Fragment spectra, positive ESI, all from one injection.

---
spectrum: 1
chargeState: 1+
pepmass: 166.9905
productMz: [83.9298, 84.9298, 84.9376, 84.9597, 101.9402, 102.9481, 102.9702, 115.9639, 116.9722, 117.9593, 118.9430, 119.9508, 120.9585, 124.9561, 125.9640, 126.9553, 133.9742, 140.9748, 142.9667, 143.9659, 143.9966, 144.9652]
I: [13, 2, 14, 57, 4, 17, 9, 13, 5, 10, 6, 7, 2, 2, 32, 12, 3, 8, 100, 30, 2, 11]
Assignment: Reads as inorganic or metal-containing ion. tR 12.1 min.

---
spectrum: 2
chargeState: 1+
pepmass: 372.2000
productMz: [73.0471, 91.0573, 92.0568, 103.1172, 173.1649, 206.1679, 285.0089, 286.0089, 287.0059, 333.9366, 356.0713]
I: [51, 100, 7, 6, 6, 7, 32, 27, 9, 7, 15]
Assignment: Reads as metal adduct ion. tR 8.3 min.

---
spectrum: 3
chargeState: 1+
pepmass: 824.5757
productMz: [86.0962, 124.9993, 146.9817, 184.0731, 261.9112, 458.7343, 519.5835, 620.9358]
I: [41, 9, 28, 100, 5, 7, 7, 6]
ion: ["C5H12N+", "C2H6O4P+", null, "C5H15NO4P+", null, null, null, null]
Assignment: Probably PC 38:5;O, C46H82NO9P, as [M+H]+. tR 8.3 min.

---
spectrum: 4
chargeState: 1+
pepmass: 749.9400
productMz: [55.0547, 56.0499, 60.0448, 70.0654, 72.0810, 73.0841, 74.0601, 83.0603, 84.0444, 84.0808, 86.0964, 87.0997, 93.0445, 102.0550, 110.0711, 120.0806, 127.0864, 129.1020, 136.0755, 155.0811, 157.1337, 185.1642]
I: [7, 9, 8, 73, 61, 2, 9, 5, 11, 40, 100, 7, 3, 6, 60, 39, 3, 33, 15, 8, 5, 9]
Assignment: Fragments with one fitting formula: 155.0811 C7H11N2O2+, 136.0755 C8H10NO+, 129.1020 C6H13N2O+, 120.0806 C8H10N+, 110.0711 C5H8N3+, 102.0550 C4H8NO2+, 86.0964 C5H12N+, 84.0808 C5H10N+, 84.0444 C4H6NO+, 83.0603 C4H7N2+, 74.0601 C3H8NO+, 72.0810 C4H10N+, 70.0654 C4H8N+, 60.0448 C2H6NO+, 56.0499 C3H6N+, 55.0547 C4H7+. Often a marker: 120.0806 (phenylalanine immonium), 110.0711 (histidine immonium), 86.0964 (leucine or isoleucine immonium); isomers are possible. tR 4.5 min.

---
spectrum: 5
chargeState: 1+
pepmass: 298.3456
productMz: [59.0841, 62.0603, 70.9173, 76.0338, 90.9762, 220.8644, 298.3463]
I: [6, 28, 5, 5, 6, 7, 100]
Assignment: Tentative composition C20H44N+. This scan alone may not settle the call. tR 6.8 min.

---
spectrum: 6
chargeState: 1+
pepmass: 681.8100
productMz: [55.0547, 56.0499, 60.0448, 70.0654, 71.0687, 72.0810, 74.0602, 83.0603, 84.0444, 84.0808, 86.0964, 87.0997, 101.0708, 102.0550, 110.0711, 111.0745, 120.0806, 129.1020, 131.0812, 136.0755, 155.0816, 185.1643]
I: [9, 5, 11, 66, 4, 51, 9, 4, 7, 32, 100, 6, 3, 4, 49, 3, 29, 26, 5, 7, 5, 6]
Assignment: Fragments with one fitting formula: 155.0816 C7H11N2O2+, 136.0755 C8H10NO+, 131.0812 C5H11N2O2+, 129.1020 C6H13N2O+, 120.0806 C8H10N+, 110.0711 C5H8N3+, 86.0964 C5H12N+, 84.0808 C5H10N+, 84.0444 C4H6NO+, 74.0602 C3H8NO+, 72.0810 C4H10N+, 70.0654 C4H8N+, 60.0448 C2H6NO+, 56.0499 C3H6N+, 55.0547 C4H7+. Often a marker: 120.0806 (phenylalanine immonium), 110.0711 (histidine immonium), 86.0964 (leucine or isoleucine immonium); isomers are possible. tR 4.5 min.

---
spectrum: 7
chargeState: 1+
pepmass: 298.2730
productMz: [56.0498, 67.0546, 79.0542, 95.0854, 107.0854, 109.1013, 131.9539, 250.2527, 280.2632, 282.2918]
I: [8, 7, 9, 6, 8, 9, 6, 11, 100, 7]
ion: ["C3H6N+", "C5H7+", "C6H7+", "C7H11+", "C8H11+", "C8H13+", null, "C17H32N+ (CH4O2 lost)", "C18H34NO+ (H2O lost)", null]
Assignment: A weak lead: SPB 18:2;O2, C18H35NO2, [M+H]+. tR 5.5 min.

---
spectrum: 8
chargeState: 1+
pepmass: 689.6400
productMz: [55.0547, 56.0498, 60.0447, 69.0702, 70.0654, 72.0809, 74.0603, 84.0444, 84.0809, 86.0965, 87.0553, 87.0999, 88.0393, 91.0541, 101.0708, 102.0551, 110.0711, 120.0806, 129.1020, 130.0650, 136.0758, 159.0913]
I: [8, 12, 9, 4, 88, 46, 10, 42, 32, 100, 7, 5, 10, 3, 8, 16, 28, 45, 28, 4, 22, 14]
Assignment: Formula candidates: C40H85N2O6+ (score 0.09, explains 92%). Fragments with one fitting formula: 159.0913 C10H11N2+, 136.0758 C8H10NO+, 129.1020 C6H13N2O+, 120.0806 C8H10N+, 110.0711 C5H8N3+, 102.0551 C4H8NO2+, 101.0708 C4H9N2O+, 88.0393 C3H6NO2+, 87.0553 C3H7N2O+, 86.0965 C5H12N+, 84.0809 C5H10N+, 84.0444 C4H6NO+, 74.0603 C3H8NO+, 72.0809 C4H10N+, 70.0654 C4H8N+, 60.0447 C2H6NO+, 56.0498 C3H6N+, 55.0547 C4H7+. Often a marker: 136.0758 (tyrosine immonium), 120.0806 (phenylalanine immonium), 110.0711 (histidine immonium); isomers are possible. tR 4.7 min.

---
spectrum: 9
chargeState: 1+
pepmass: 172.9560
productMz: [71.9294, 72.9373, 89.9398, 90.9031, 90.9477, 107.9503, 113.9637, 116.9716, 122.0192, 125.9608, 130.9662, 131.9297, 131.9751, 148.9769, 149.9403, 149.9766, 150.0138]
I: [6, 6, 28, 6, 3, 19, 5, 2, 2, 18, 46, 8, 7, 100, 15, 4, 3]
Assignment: Reads as inorganic or metal-containing ion. tR 12.1 min.

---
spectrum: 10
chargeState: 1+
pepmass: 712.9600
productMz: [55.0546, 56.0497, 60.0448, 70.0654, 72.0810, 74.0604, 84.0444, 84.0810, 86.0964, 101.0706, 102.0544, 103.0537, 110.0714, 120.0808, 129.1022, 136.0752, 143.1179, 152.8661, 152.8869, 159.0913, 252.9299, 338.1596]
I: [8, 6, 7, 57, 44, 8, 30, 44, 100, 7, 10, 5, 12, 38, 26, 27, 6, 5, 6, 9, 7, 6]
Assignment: Fragments with one fitting formula: 159.0913 C10H11N2+, 143.1179 C7H15N2O+, 136.0752 C8H10NO+, 129.1022 C6H13N2O+, 120.0808 C8H10N+, 110.0714 C5H8N3+, 103.0537 C8H7+, 102.0544 C4H8NO2+, 101.0706 C4H9N2O+, 86.0964 C5H12N+, 84.0810 C5H10N+, 84.0444 C4H6NO+, 74.0604 C3H8NO+, 72.0810 C4H10N+, 70.0654 C4H8N+, 60.0448 C2H6NO+, 56.0497 C3H6N+, 55.0546 C4H7+. Often a marker: 136.0752 (tyrosine immonium), 120.0808 (phenylalanine immonium), 86.0964 (leucine or isoleucine immonium); isomers are possible. tR 4.9 min.

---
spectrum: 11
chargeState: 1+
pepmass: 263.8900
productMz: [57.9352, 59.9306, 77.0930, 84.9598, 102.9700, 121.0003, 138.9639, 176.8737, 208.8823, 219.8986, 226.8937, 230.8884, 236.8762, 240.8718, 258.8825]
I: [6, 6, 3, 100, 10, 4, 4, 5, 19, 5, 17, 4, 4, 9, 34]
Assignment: Reads as inorganic or metal-containing ion. tR 11.9 min.

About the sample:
Sample origin: Mus musculus
Instrument: Q Exactive
Preparation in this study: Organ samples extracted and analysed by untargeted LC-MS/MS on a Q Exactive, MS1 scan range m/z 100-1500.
Sex: female
Material: brain
Project: ABX 3D Mouse Plates 22-28
